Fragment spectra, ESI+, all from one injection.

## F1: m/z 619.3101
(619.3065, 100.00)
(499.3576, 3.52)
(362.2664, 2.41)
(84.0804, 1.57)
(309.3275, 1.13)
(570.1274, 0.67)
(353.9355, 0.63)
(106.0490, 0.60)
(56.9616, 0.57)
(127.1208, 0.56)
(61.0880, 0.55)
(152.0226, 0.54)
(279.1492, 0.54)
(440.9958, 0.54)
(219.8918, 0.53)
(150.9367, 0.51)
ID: Small ions: 106.0490 C3H8NO3+, 84.0804 C5H10N+. Often a marker: 84.0804 (lysine or pipecolate immonium); isomers are possible. It comes off at 724 s.

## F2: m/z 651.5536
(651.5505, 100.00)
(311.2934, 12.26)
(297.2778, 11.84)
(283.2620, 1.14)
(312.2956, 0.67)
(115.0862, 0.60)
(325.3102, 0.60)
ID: Ranked ion formulas (unconfirmed): C38H76NaO6+ (score 0.10, explains 77%). It comes off at 763 s.

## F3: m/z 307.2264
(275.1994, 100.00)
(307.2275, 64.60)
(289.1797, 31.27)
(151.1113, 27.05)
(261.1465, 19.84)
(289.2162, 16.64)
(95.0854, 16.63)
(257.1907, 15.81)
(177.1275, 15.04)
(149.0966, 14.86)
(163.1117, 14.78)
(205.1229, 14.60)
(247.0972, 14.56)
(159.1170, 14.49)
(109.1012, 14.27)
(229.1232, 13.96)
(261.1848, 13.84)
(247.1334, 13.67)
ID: Precursor loses CH4O to 275.1994. Small ions: 151.1113 C10H15O+, 95.0854 C7H11+. It comes off at 933 s.

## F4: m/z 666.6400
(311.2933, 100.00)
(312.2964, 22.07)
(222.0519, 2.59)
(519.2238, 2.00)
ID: Tentative composition C42H84NO4+. This scan alone may not settle the call. Confidence 0.79. It comes off at 816 s.
Structure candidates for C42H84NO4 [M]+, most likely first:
- dimethylbis[2-(octadecanoyloxy)ethyl]azanium, CCCCCCCCCCCCCCCCCC(=O)OCC[N+](C)(C)CCOC(=O)CCCCCCCCCCCCCCCCC: 0.13
- something else: 0.87
Annotated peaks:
- 311.2933: C20H39O2+

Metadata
Source given for the study: environmental samples
Mass spectrometer: LTQ Orbitrap Elite
This injection: material: seawater or river water, PPL solid-phase extract
Data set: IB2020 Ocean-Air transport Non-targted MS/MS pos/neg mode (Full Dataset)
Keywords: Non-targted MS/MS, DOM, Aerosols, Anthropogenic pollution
